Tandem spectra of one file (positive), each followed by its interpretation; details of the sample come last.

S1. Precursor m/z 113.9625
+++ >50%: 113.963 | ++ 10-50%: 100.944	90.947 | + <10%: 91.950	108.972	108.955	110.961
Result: Reads as inorganic or metal-containing ion. A better scan would help confirm this. (p = 0.59). Elutes at 117 s.

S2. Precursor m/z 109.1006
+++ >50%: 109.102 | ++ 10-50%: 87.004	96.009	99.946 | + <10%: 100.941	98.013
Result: Best ion formula, uncertain: C8H13+. A better scan would help confirm this. Elutes at 133 s.

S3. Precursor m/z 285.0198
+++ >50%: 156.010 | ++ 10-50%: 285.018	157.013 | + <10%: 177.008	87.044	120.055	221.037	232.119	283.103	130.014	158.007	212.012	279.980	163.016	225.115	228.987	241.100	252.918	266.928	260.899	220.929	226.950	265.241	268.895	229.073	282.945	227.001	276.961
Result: Tentatively Sulfachloropyridazine, Nc1ccc(S(=O)(=O)Nc2ccc(Cl)nn2)cc1 (C10H9ClN4O2S, [M+H]+). Likely class: Benzene and substituted derivatives. (p = 0.56). Elutes at 138 s.
Candidates for C10H9ClN4O2S [M+H]+, with the chance of each: Sulfachloropyridazine, Nc1ccc(S(=O)(=O)Nc2ccc(Cl)nn2)cc1: 0.56; Sulfaclozine, Nc1ccc(S(=O)(=O)Nc2cncc(Cl)n2)cc1: 0.39; not listed: 0.05

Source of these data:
Organism: Citrus sinensis
Mass spectrometer: maXis 4G
Extract: ethanol
Strain: Valencia orange
Material: leaf
Dataset: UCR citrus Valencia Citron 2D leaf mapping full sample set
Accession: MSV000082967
